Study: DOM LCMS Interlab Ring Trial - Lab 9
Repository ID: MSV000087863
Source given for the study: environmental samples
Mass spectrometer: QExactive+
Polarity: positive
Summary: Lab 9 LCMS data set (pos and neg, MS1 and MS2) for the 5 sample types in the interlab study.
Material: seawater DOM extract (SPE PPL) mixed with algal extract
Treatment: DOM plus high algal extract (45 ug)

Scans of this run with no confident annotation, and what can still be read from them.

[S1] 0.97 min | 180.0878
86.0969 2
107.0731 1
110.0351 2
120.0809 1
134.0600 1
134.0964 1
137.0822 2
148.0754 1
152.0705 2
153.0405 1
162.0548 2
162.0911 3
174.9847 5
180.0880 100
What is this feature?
C7H10N5O+; most likely C7H9N5O as [M+H]+. No structure assigned.

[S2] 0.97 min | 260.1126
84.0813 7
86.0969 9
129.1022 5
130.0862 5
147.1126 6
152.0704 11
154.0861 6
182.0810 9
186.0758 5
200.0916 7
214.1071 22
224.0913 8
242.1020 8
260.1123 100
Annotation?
C11H18NO6+; most likely C11H17NO6 as [M+H]+. No structure assigned.
Annotated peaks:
  m/z 84.0813 C5H10N+
  m/z 86.0969 C5H12N+
  m/z 130.0862 C6H12NO2+
  m/z 152.0704 C8H10NO2+
  m/z 154.0861 C8H12NO2+
  m/z 182.0810 C9H12NO3+ (C2H6O3 lost)
  m/z 186.0758 C8H12NO4+ (C3H6O2 lost)
  m/z 200.0916 C9H14NO4+ (C2H4O2 lost)
  m/z 214.1071 C10H16NO4+ (CH2O2 lost)
  m/z 224.0913 C11H14NO4+ (2 H2O lost)
  m/z 242.1020 C11H16NO5+ (H2O lost)
  m/z 260.1123 precursor

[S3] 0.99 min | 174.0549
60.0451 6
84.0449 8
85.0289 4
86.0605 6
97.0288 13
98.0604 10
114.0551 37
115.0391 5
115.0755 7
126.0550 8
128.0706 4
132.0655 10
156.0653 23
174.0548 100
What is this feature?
Composition C10H8NO2+; not identified further.

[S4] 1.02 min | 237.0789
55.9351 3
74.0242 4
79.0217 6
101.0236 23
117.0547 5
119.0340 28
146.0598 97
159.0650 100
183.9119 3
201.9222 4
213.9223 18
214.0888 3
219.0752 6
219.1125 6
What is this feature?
Small ions: 119.0340 C4H7O4+, 101.0236 C4H5O3+. No formula scored well. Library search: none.

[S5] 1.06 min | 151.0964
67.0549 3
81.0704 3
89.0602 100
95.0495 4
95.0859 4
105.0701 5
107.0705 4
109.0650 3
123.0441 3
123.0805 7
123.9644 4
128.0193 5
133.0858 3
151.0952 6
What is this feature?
Likely Triethylene glycol, OCCOCCOCCO (C6H14O4, [M+H]+).
Possible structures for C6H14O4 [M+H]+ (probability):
  Triethylene glycol, OCCOCCOCCO, p=79%
  other, p=21%
Annotated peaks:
  m/z 89.0602 C4H9O2+ (piece *CCOCCO)
  m/z 107.0705 C4H11O3+ (C2H4O lost)
  m/z 151.0952 precursor

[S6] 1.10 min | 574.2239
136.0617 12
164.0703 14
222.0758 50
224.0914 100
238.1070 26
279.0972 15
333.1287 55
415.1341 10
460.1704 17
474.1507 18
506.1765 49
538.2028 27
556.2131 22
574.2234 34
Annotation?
Small ions: 136.0617 C5H6N5+. No formula scored well. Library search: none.

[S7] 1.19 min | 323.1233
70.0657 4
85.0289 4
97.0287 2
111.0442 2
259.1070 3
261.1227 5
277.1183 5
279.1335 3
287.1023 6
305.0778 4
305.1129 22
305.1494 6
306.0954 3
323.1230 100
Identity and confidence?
Composition C15H19N2O6+; not identified further.

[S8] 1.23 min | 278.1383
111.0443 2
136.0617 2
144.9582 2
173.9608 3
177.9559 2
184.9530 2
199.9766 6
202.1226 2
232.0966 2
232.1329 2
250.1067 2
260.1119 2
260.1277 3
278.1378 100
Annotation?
Tentative composition C15H20NO4+.

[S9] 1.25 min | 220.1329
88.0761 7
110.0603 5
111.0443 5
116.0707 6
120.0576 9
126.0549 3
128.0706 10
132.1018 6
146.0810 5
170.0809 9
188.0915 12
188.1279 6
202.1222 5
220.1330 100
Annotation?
C13H18NO2+; most likely C13H17NO2 as [M+H]+. No structure assigned.
Annotated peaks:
  m/z 88.0761 C4H10NO+
  m/z 110.0603 C6H8NO+
  m/z 111.0443 C6H7O2+
  m/z 116.0707 C5H10NO2+
  m/z 120.0576 C8H8O+•
  m/z 126.0549 C6H8NO2+ (C7H10 lost)
  m/z 128.0706 C6H10NO2+ (C7H8 lost)
  m/z 132.1018 C6H14NO2+ (C7H4 lost)
  m/z 202.1222 C13H16NO+ (H2O lost)
  m/z 220.1330 precursor

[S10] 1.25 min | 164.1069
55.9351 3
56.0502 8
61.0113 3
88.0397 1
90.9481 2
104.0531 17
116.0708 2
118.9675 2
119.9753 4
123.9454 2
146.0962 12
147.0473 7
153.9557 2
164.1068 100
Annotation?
C10H14NO+; most likely C10H13NO as [M+H]+. No structure assigned.

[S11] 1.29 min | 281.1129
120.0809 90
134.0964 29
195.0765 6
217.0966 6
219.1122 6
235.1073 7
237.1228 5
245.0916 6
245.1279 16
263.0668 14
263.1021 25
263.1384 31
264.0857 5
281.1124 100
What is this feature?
C13H17N2O5+; most likely C13H16N2O5 as [M+H]+. No structure assigned.
Annotated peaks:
  m/z 120.0809 C8H10N+
  m/z 134.0964 C9H12N+
  m/z 195.0765 C9H11N2O3+ (C4H6O2 lost)
  m/z 217.0966 C12H13N2O2+ (CH2O2 + H2O lost)
  m/z 235.1073 C12H15N2O3+ (CH2O2 lost)
  m/z 281.1124 precursor

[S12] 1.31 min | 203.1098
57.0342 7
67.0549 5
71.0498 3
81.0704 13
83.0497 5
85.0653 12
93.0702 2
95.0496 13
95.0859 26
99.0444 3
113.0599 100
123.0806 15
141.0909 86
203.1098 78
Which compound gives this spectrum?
C10H19O2S+; most likely C10H19O2S as [M]+. No structure assigned.
Annotated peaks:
  m/z 57.0342 C3H5O+
  m/z 67.0549 C5H7+
  m/z 81.0704 C6H9+
  m/z 83.0497 C5H7O+
  m/z 85.0653 C5H9O+
  m/z 95.0496 C6H7O+
  m/z 95.0859 C7H11+
  m/z 113.0599 C6H9O2+ (C4H10S lost)
  m/z 123.0806 C8H11O+ (C2H8OS lost)
  m/z 141.0909 C8H13O2+ (C2H6S lost)
  m/z 203.1098 precursor

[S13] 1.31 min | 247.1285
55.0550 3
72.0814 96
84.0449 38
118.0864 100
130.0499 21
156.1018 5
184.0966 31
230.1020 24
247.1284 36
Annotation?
Likely gamma-glutamylvaline, CC(C)C(NC(=O)CCC(N)C(=O)O)C(=O)O (C10H18N2O5, [M+H]+). Class: Carboxylic acids and derivatives.
Possible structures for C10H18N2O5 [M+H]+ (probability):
  gamma-glutamylvaline, CC(C)C(NC(=O)CCC(N)C(=O)O)C(=O)O, p=71%
  2-amino-5-[[(1S)-1-carboxybutyl]amino]-5-oxopentanoic acid, CCCC(NC(=O)CCC(N)C(=O)O)C(=O)O, p=4%
  other, p=25%
Annotated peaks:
  m/z 72.0814 C4H10N+ valine immonium
  m/z 84.0449 C4H6NO+
  m/z 118.0864 C5H12NO2+ (piece *NC(C(=O)O)C(C)C)
  m/z 130.0499 C5H8NO3+ (piece *C(=O)CCC(N)C(=O)O)
  m/z 156.1018 C8H14NO2+ (C2H5NO3 lost)
  m/z 184.0966 C9H14NO3+ (CH5NO2 lost)
  m/z 230.1020 C10H16NO5+ (NH3 lost)
  m/z 247.1284 precursor

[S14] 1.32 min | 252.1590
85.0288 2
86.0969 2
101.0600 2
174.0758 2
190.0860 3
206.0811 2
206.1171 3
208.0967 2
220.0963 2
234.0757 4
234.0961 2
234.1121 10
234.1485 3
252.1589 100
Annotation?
Tentative composition C14H22NO3+.

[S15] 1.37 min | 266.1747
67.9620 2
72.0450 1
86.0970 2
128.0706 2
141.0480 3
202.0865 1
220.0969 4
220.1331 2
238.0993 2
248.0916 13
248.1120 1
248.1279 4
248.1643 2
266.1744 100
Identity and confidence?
Neutral losses: H2O to 248.1643, C2H6O to 220.1331. Small ions: 128.0706 C6H10NO2+, 86.0970 C5H12N+, 72.0450 C3H6NO+. No formula scored well. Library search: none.

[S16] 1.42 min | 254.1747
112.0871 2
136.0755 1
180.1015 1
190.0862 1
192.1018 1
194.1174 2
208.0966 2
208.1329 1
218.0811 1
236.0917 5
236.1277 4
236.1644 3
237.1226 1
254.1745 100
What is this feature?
Composition C14H24NO3+; not identified further.

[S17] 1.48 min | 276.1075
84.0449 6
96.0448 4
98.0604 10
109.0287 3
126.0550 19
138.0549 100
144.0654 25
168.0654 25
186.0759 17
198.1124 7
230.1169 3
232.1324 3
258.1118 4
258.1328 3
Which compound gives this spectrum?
Likely N-Acetylmuramic Acid, CC(=O)NC1C(O)OC(CO)C(O)C1OC(C)C(=O)O (C11H19NO8, [M+H-H2O]+).
Possible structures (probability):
  N-Acetylmuramic Acid, CC(=O)NC1C(O)OC(CO)C(O)C1OC(C)C(=O)O as [M+H-H2O]+, p=76%
  CC(O)=NC1C2OCC(O2)C(O)C1OC(C)C(=O)O as [M+H]+, p=13%
  other, p=11%
Annotated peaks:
  m/z 84.0449 C4H6NO+
  m/z 98.0604 C5H8NO+
  m/z 126.0550 C6H8NO2+
  m/z 138.0549 C7H8NO2+
  m/z 144.0654 C6H10NO3+
  m/z 168.0654 C8H10NO3+
  m/z 186.0759 C8H12NO4+ (C3H6O3 lost)
  m/z 198.1124 C10H16NO3+ (CH2O4 lost)

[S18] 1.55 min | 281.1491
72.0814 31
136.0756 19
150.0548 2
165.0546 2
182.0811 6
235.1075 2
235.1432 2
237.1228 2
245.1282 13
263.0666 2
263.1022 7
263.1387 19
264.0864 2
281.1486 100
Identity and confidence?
[M+H]+ of C14H20N2O4; a weak lead is Val-Tyr, CC(C)C(N)C(=O)NC(Cc1ccc(O)cc1)C(=O)O or something close to it. Class: Carboxylic acids and derivatives.
Annotated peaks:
  m/z 72.0814 C4H10N+
  m/z 136.0756 C8H10NO+
  m/z 150.0548 C8H8NO2+
  m/z 165.0546 C9H9O3+
  m/z 182.0811 C9H12NO3+ (C5H9NO lost)
  m/z 235.1075 C12H15N2O3+ (C2H6O lost)
  m/z 245.1282 C14H17N2O2+ (2 H2O lost)
  m/z 263.1387 C14H19N2O3+ (H2O lost)
  m/z 281.1486 precursor

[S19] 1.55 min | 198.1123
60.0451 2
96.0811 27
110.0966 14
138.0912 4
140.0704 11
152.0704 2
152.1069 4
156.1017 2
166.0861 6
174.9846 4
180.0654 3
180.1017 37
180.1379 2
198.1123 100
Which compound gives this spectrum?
C10H16NO3+; most likely C10H15NO3 as [M+H]+. No structure assigned.
Annotated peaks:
  m/z 60.0451 C2H6NO+
  m/z 96.0811 C6H10N+
  m/z 110.0966 C7H12N+ (C3H4O3 lost)
  m/z 138.0912 C8H12NO+ (C2H4O2 lost)
  m/z 140.0704 C7H10NO2+ (C3H6O lost)
  m/z 152.0704 C8H10NO2+ (C2H6O lost)
  m/z 152.1069 C9H14NO+ (CH2O2 lost)
  m/z 156.1017 C8H14NO2+ (C2H2O lost)
  m/z 166.0861 C9H12NO2+ (CH4O lost)
  m/z 180.1017 C10H14NO2+ (H2O lost)
  m/z 198.1123 precursor

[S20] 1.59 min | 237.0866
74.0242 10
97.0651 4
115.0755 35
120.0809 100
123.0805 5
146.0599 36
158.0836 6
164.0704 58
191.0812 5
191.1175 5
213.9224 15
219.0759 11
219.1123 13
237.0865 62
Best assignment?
C11H13N2O4+; most likely C11H12N2O4 as [M+H]+. No structure assigned.
Annotated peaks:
  m/z 74.0242 C2H4NO2+
  m/z 120.0809 C8H10N+
  m/z 123.0805 C8H11O+
  m/z 146.0599 C9H8NO+ (C2H5NO3 lost)
  m/z 164.0704 C9H10NO2+ (C2H3NO2 lost)
  m/z 191.0812 C10H11N2O2+ (CH2O2 lost)
  m/z 219.0759 C11H11N2O3+ (H2O lost)
  m/z 237.0865 precursor

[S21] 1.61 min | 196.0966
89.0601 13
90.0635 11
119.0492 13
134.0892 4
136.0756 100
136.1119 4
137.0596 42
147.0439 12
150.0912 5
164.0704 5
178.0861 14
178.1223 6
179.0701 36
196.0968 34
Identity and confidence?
[M+H]+ of C10H13NO3; best candidate, uncertain: Tyrosine methyl ester, COC(=O)C(N)Cc1ccc(O)cc1. Class: Carboxylic acids and derivatives.
Possible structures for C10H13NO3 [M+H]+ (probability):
  Tyrosine methyl ester, COC(=O)C(N)Cc1ccc(O)cc1, p=56%
  methyl 2-amino-3-(2-hydroxyphenyl)propanoate, COC(=O)C(N)Cc1ccccc1O, p=3%
  other, p=41%
Annotated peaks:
  m/z 89.0601 C4H9O2+
  m/z 119.0492 C8H7O+ (C2H7NO2 lost)
  m/z 136.0756 C8H10NO+ (C2H4O2 lost)
  m/z 137.0596 C8H9O2+ (C2H5NO lost)
  m/z 147.0439 C9H7O2+ (CH7NO lost)
  m/z 150.0912 C9H12NO+ (CH2O2 lost)
  m/z 164.0704 C9H10NO2+ (CH4O lost)
  m/z 178.0861 C10H12NO2+ (H2O lost)
  m/z 179.0701 C10H11O3+ (NH3 lost)
  m/z 196.0968 precursor

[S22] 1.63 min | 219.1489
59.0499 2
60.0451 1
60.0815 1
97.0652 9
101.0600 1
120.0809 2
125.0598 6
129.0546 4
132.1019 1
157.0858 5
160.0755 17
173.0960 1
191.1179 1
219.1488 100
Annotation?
C13H19N2O+; most likely C13H18N2O as [M+H]+. No structure assigned.
Annotated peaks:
  m/z 59.0499 C3H7O+
  m/z 60.0451 C2H6NO+
  m/z 60.0815 C3H10N+
  m/z 97.0652 C6H9O+
  m/z 120.0809 C8H10N+ (C5H9NO lost)
  m/z 160.0755 C10H10NO+ (C3H9N lost)
  m/z 173.0960 C12H13O+ (CH6N2 lost)
  m/z 191.1179 C11H15N2O+ (C2H4 lost)
  m/z 219.1488 precursor

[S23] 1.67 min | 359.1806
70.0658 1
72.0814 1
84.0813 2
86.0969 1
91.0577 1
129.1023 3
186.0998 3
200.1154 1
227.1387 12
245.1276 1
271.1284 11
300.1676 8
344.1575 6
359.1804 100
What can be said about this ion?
C16H27N2O7+; most likely C16H26N2O7 as [M+H]+. No structure assigned.

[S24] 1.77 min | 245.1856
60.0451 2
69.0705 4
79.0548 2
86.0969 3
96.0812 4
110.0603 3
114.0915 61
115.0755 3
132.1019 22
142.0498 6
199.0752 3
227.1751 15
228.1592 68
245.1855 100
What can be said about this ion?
Likely N-(6-aminohexanoyl)-6-aminohexanoic acid, NCCCCCC(=O)NCCCCCC(=O)O (C12H24N2O3, [M+H]+). Class: Fatty Acyls.
Possible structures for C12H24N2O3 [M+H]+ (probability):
  N-(6-aminohexanoyl)-6-aminohexanoic acid, NCCCCCC(=O)NCCCCCC(=O)O, p=72%
  other, p=28%
Annotated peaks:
  m/z 69.0705 C5H9+
  m/z 86.0969 C5H12N+ (piece *CCCCCN)
  m/z 96.0812 C6H10N+
  m/z 110.0603 C6H8NO+
  m/z 114.0915 C6H12NO+ (piece *C(=O)CCCCCN)
  m/z 115.0755 C6H11O2+ (piece *CCCCCC(=O)O)
  m/z 132.1019 C6H14NO2+ (piece *NCCCCCC(=O)O)
  m/z 227.1751 C12H23N2O2+ (H2O lost)
  m/z 228.1592 C12H22NO3+ (NH3 lost)
  m/z 245.1855 precursor

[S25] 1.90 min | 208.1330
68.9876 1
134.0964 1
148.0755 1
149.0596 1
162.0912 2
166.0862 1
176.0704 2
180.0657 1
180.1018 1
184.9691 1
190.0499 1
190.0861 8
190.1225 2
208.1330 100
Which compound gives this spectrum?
Composition C12H18NO2+; not identified further.

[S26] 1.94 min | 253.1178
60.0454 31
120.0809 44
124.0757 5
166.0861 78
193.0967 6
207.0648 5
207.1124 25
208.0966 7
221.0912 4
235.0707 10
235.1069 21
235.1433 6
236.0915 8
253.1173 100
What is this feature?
Neutral losses: CH2O2 to 207.1124. Small ions: 124.0757 C7H10NO+, 120.0809 C8H10N+. Possible markers: 120.0809 (phenylalanine immonium). No formula scored well. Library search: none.

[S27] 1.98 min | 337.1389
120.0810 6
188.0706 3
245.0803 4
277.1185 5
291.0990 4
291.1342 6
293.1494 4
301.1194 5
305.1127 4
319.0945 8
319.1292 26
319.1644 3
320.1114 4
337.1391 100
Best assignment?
Tentative composition C16H21N2O6+.
Annotated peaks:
  m/z 120.0810 C8H10N+
  m/z 188.0706 C11H10NO2+
  m/z 277.1185 C14H17N2O4+ (C2H4O2 lost)
  m/z 291.0990 C14H15N2O5+ (C2H6O lost)
  m/z 291.1342 C15H19N2O4+ (CH2O2 lost)
  m/z 293.1494 C15H21N2O4+ (CO2 lost)
  m/z 301.1194 C16H17N2O4+ (2 H2O lost)
  m/z 319.1292 C16H19N2O5+ (H2O lost)
  m/z 337.1391 precursor

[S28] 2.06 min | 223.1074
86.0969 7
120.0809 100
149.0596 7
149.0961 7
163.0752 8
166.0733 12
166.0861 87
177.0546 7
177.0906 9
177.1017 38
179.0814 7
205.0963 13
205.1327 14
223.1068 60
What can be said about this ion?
[M+H]+ of C11H14N2O3; a weak lead is Glycyl-phenylalanine, NCC(=O)NC(Cc1ccccc1)C(=O)O or something close to it. Class: Carboxylic acids and derivatives.
Possible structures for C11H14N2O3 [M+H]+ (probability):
  Glycyl-phenylalanine, NCC(=O)NC(Cc1ccccc1)C(=O)O, p=62%
  other, p=38%
Annotated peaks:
  m/z 86.0969 C5H12N+
  m/z 120.0809 C8H10N+
  m/z 149.0596 C9H9O2+ (C2H6N2O lost)
  m/z 149.0961 C10H13O+ (CH2N2O2 lost)
  m/z 163.0752 C10H11O2+ (CH4N2O lost)
  m/z 166.0733 C8H10N2O2+•
  m/z 166.0861 C9H12NO2+ (C2H3NO lost)
  m/z 177.0546 C10H9O3+ (CH6N2 lost)
  m/z 177.1017 C10H13N2O+ (CH2O2 lost)
  m/z 179.0814 C9H11N2O2+ (C2H4O lost)
  m/z 223.1068 precursor

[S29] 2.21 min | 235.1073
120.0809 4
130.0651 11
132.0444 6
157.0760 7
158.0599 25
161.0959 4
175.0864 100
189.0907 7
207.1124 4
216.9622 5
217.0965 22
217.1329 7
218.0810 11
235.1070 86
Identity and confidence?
C12H15N2O3+; most likely C12H14N2O3 as [M+H]+. No structure assigned.
Possible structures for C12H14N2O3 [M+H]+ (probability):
  COC(=O)C(N)CC1C(=O)Nc2ccccc21 (in silico), p=15%
  COC(=O)CC1c2ccccc2NC(=O)C1N, p=5%
  COC(=O)C1CC2c3ccccc3NOC2N1, p=5%
  COC(=O)C1CC2(O)c3ccccc3NC2N1, p=5%
  other, p=70%
Annotated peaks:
  m/z 120.0809 C8H10N+
  m/z 130.0651 C9H8N+
  m/z 132.0444 C8H6NO+
  m/z 157.0760 C10H9N2+ (C2H6O3 lost)
  m/z 158.0599 C10H8NO+ (C2H7NO2 lost)
  m/z 161.0959 C11H13O+ (CH2N2O2 lost)
  m/z 175.0864 C10H11N2O+ (C2H4O2 lost)
  m/z 207.1124 C11H15N2O2+ (CO lost)
  m/z 218.0810 C12H12NO3+ (NH3 lost)
  m/z 235.1070 precursor
